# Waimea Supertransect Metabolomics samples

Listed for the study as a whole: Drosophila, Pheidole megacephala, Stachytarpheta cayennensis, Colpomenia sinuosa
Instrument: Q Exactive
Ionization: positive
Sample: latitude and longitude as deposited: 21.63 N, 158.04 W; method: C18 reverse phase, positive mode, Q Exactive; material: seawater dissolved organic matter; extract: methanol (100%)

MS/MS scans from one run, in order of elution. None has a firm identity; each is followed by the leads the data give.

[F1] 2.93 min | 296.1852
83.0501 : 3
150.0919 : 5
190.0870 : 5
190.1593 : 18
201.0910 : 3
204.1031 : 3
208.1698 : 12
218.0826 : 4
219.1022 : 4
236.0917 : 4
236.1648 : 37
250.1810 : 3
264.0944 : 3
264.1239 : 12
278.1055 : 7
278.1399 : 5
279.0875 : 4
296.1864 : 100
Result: Losses from the precursor: C2H4O2 to 236.1648. Small ions: 83.0501 C5H7O+.

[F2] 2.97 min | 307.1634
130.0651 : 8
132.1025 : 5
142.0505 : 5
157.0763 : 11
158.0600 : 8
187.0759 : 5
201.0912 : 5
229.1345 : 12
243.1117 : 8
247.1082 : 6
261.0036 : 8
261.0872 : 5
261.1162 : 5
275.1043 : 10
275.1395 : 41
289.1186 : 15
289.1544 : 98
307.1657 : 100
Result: Tentative composition C16H23N2O4+. This scan alone may not settle the call. Estimated probability 0.77.
Peaks: 130.0651 C9H8N+ | 132.1025 C6H14NO2+ | 142.0505 C6H8NO3+ | 157.0763 C10H9N2+ | 158.0600 C10H8NO+ | 187.0759 C12H11O2+ | 201.0912 C13H13O2+ | 229.1345 C14H17N2O+ | 247.1082 C13H15N2O3+ | 275.1395 C15H19N2O3+ | 289.1544 C16H21N2O3+ | 307.1657 precursor

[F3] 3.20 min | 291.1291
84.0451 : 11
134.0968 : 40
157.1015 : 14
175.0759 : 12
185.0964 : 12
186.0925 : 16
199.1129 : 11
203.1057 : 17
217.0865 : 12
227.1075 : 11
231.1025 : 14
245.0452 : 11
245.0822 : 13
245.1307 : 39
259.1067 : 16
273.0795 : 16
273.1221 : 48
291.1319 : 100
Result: Small ions: 134.0968 C9H12N+, 84.0451 C4H6NO+.

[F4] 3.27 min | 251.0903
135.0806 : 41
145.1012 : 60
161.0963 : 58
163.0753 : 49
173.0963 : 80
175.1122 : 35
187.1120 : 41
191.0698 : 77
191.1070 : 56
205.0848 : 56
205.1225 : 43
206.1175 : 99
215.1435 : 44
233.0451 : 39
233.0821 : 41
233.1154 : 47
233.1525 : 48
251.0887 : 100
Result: Ion C11H16NaO5+, likely [M+Na]+ of C11H16O5; structure open.

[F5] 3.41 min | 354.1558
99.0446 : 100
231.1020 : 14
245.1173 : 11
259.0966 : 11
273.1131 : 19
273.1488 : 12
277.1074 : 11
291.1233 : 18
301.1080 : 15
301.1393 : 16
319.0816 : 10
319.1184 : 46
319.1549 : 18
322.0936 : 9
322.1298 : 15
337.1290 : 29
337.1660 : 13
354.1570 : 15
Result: Probably not a sample metabolite as such: calcium adduct ion, CaC13H30O8+. Estimated probability 0.63.

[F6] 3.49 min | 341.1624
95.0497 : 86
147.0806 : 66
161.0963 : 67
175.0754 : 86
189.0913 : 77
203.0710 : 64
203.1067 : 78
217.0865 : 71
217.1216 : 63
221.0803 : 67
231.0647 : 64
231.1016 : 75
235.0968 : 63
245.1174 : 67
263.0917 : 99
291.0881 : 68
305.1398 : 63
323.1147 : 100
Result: Ion C17H25O7+, likely [M+H]+ of C17H24O7; structure open. Estimated probability 0.86.
Peaks: 95.0497 C6H7O+ | 147.0806 C10H11O+ | 161.0963 C11H13O+ | 175.0754 C11H11O2+ | 189.0913 C12H13O2+ | 203.1067 C13H15O2+ | 231.1016 C14H15O3+ | 235.0968 C13H15O4+ | 245.1174 C15H17O3+ | 263.0917 C14H15O5+ | 305.1398 C17H21O5+

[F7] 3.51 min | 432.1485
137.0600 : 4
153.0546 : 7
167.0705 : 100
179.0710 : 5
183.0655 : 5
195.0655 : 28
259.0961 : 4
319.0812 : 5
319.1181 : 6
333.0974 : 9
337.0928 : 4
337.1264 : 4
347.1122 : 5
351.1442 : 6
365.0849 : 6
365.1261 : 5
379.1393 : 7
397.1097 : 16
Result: Probably not a sample metabolite as such: calcium adduct ion, CaC18H32O7S+. Estimated probability 0.56.

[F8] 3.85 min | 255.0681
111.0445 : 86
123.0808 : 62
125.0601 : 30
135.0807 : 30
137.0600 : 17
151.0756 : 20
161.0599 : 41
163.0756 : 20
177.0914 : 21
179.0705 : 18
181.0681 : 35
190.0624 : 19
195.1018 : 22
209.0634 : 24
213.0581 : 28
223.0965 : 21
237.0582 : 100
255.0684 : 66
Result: Tentative composition C12H15O4S+. Estimated probability 0.65.
Peaks: 111.0445 C6H7O2+ | 123.0808 C8H11O+ | 125.0601 C7H9O2+ | 135.0807 C9H11O+ | 137.0600 C8H9O2+ | 151.0756 C9H11O2+ | 161.0599 C10H9O2+ | 163.0756 C10H11O2+ | 177.0914 C11H13O2+ | 179.0705 C10H11O3+ | 181.0681 C10H13OS+ | 190.0624 C11H10O3+• | 195.1018 C11H15O3+ | 209.0634 C11H13O2S+ | 213.0581 C10H13O3S+ | 223.0965 C12H15O4+ | 237.0582 C12H13O3S+ | 255.0684 precursor

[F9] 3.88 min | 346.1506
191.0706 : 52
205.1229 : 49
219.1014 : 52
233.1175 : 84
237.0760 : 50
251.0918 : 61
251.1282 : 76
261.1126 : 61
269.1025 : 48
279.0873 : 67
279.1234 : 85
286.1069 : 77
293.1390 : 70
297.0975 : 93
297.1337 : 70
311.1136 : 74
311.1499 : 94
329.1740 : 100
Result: Likely metal adduct ion. Estimated probability 0.60.

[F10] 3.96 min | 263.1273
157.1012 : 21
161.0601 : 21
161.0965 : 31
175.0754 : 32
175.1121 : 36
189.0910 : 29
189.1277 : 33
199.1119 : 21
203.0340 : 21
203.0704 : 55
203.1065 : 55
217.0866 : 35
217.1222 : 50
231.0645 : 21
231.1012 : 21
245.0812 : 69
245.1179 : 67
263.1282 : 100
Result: Ion formula C15H19O4+; adduct and structure open. Estimated probability 1.00.
Peaks: 157.1012 C12H13+ | 161.0601 C10H9O2+ | 161.0965 C11H13O+ | 175.0754 C11H11O2+ | 175.1121 C12H15O+ | 189.0910 C12H13O2+ | 189.1277 C13H17O+ | 199.1119 C14H15O+ | 203.0704 C12H11O3+ | 203.1065 C13H15O2+ | 217.0866 C13H13O3+ | 217.1222 C14H17O2+ | 231.1012 C14H15O3+ | 245.1179 C15H17O3+ | 263.1282 precursor

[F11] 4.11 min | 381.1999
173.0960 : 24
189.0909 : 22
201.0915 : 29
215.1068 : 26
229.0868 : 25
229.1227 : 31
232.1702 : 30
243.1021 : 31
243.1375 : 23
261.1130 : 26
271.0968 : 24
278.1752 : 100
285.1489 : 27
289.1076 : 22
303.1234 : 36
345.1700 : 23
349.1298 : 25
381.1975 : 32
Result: No annotation.

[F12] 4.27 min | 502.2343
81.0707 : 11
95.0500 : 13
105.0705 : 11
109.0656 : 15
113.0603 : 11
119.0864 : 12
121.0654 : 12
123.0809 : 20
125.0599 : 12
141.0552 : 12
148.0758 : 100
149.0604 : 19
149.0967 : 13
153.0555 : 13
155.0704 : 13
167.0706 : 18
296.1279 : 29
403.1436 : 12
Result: Small ions: 119.0864 C9H11+, 109.0656 C7H9O+, 105.0705 C8H9+, 95.0500 C6H7O+, 81.0707 C6H9+.

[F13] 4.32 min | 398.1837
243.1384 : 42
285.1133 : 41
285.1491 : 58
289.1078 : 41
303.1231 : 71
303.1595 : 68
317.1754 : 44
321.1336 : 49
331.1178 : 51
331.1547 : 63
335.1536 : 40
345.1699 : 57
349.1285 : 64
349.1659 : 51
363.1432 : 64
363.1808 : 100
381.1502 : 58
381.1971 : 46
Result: Ion C19H28NO8+, likely [M+NH4]+ of C19H24O8; structure open. Estimated probability 0.97.
Peaks: 243.1384 C16H19O2+ | 285.1133 C17H17O4+ | 285.1491 C18H21O3+ | 289.1078 C16H17O5+ | 303.1231 C17H19O5+ | 303.1595 C18H23O4+ | 321.1336 C17H21O6+ | 331.1178 C18H19O6+ | 349.1285 C18H21O7+ | 363.1432 C19H23O7+

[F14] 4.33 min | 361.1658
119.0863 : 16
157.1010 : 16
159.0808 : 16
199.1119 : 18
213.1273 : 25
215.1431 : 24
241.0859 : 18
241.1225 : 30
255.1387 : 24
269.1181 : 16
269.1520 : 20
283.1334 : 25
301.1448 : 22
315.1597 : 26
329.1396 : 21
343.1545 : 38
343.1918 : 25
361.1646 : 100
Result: Ion C20H25O6+, likely [M+H]+ of C20H24O6; structure open. Estimated probability 0.74.
Peaks: 119.0863 C9H11+ | 157.1010 C12H13+ | 159.0808 C11H11O+ | 199.1119 C14H15O+ | 213.1273 C15H17O+ | 215.1431 C15H19O+ | 241.0859 C15H13O3+ | 241.1225 C16H17O2+ | 255.1387 C17H19O2+ | 269.1181 C17H17O3+ | 283.1334 C18H19O3+ | 301.1448 C18H21O4+ | 315.1597 C19H23O4+ | 329.1396 C19H21O5+ | 343.1545 C20H23O5+ | 361.1646 precursor

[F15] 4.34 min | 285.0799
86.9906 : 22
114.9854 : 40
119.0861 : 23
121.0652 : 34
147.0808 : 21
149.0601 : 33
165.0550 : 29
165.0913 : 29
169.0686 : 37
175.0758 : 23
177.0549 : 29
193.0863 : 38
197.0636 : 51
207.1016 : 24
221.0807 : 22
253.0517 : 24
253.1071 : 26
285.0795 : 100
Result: Candidate ion formulas, none certain: C13H17O5S+ (score 0.45, explains 95%). Small ions: 119.0861 C9H11+.

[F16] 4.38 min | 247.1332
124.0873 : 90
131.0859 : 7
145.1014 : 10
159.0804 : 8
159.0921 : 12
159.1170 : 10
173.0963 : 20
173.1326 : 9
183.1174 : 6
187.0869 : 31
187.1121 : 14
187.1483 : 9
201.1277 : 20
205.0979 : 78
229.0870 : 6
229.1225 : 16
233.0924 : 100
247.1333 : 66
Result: Ion formula C15H19O3+; adduct and structure open.

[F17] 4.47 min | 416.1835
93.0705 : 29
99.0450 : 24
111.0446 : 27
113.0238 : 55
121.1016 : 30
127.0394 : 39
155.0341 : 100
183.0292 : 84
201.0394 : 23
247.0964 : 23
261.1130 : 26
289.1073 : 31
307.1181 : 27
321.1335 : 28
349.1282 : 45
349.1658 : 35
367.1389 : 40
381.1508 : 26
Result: Small ions: 121.1016 C9H13+, 113.0238 C5H5O3+, 99.0450 C5H7O2+, 93.0705 C7H9+.

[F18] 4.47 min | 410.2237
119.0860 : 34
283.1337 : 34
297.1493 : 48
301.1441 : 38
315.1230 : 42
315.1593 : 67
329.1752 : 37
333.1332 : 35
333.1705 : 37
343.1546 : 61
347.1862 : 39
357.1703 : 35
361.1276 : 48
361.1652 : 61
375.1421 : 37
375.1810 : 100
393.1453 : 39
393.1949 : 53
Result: Small ions: 119.0860 C9H11+.

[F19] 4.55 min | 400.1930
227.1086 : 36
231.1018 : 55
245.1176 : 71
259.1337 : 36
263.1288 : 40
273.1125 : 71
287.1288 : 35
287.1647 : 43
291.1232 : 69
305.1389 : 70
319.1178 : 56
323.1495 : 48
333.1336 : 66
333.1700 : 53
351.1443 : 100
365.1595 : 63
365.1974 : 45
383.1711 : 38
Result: Tentative composition C17H31NNaO8+. This ion alone may not settle the call. Estimated probability 0.67.
Peaks: 227.1086 C15H15O2+ | 231.1018 C14H15O3+ | 245.1176 C15H17O3+ | 259.1337 C16H19O3+ | 263.1288 C15H19O4+ | 383.1711 C17H28NaO8+

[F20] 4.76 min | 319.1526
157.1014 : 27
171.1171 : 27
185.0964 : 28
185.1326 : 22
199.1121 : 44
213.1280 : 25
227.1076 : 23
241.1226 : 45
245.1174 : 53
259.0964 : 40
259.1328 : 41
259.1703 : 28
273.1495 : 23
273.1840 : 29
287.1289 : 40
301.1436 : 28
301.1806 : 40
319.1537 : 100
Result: Ion formula C18H23O5+; adduct and structure open. This scan alone may not settle the call. Estimated probability 0.98.
Peaks: 157.1014 C12H13+ | 171.1171 C13H15+ | 185.0964 C13H13O+ | 185.1326 C14H17+ | 199.1121 C14H15O+ | 213.1280 C15H17O+ | 227.1076 C15H15O2+ | 241.1226 C16H17O2+ | 245.1174 C15H17O3+ | 259.0964 C15H15O4+ | 259.1328 C16H19O3+ | 273.1495 C17H21O3+ | 287.1289 C17H19O4+ | 301.1436 C18H21O4+ | 319.1537 precursor

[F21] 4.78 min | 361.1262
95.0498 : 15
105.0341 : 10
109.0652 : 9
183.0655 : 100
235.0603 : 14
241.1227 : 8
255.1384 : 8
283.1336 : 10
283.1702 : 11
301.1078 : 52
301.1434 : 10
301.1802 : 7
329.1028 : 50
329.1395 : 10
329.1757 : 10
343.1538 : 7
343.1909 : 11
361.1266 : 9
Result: Tentative composition C17H22NaO7+. This ion alone may not settle the call. Estimated probability 0.60.
Peaks: 95.0498 C6H7O+ | 105.0341 C7H5O+ | 109.0652 C7H9O+ | 183.0655 C9H11O4+ | 235.0603 C12H11O5+ | 241.1227 C16H17O2+ | 329.1028 C16H18NaO6+ | 361.1266 precursor

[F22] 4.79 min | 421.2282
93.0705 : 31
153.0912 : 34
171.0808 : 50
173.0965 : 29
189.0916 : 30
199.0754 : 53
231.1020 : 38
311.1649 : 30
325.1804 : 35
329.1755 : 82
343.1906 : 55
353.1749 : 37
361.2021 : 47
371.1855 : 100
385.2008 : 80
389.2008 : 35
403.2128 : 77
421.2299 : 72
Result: Small ions: 93.0705 C7H9+.

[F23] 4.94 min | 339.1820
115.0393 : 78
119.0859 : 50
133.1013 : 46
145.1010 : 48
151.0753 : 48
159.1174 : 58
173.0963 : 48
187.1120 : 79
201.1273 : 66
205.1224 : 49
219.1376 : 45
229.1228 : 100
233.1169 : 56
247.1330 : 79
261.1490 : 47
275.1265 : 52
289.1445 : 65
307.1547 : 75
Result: Ion C18H27O6+, likely [M+H]+ of C18H26O6; structure open. Estimated probability 0.85.
Peaks: 115.0393 C5H7O3+ | 119.0859 C9H11+ | 133.1013 C10H13+ | 145.1010 C11H13+ | 151.0753 C9H11O2+ | 159.1174 C12H15+ | 173.0963 C12H13O+ | 187.1120 C13H15O+ | 201.1273 C14H17O+ | 205.1224 C13H17O2+ | 219.1376 C14H19O2+ | 229.1228 C15H17O2+ | 233.1169 C14H17O3+ | 247.1330 C15H19O3+ | 261.1490 C16H21O3+ | 289.1445 C17H21O4+ | 307.1547 C17H23O5+

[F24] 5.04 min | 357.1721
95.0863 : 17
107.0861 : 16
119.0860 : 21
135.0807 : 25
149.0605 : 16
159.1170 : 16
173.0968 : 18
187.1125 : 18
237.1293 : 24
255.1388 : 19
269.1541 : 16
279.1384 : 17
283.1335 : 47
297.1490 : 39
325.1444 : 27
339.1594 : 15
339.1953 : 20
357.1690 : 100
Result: Tentative composition C21H25O5+. Possibly formed in the source. Estimated probability 0.85.
Peaks: 95.0863 C7H11+ | 107.0861 C8H11+ | 119.0860 C9H11+ | 135.0807 C9H11O+ | 149.0605 C9H9O2+ | 159.1170 C12H15+ | 173.0968 C12H13O+ | 187.1125 C13H15O+ | 237.1293 C17H17O+ | 255.1388 C17H19O2+ | 269.1541 C18H21O2+ | 279.1384 C19H19O2+ | 283.1335 C18H19O3+ | 297.1490 C19H21O3+ | 325.1444 C20H21O4+ | 339.1594 C21H23O4+ | 357.1690 precursor

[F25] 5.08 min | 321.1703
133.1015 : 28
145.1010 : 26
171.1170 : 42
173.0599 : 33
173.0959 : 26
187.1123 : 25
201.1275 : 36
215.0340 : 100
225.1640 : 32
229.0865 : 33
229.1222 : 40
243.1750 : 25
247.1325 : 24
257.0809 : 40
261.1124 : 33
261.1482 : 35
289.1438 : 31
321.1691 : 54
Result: Ion C18H25O5+, likely [M+H]+ of C18H24O5; structure open. This scan alone may not settle the call. Estimated probability 0.81.
Peaks: 133.1015 C10H13+ | 145.1010 C11H13+ | 171.1170 C13H15+ | 173.0599 C11H9O2+ | 173.0959 C12H13O+ | 187.1123 C13H15O+ | 201.1275 C14H17O+ | 225.1640 C17H21+ | 229.1222 C15H17O2+ | 243.1750 C17H23O+ | 247.1325 C15H19O3+ | 261.1124 C15H17O4+ | 261.1482 C16H21O3+ | 289.1438 C17H21O4+ | 321.1691 precursor
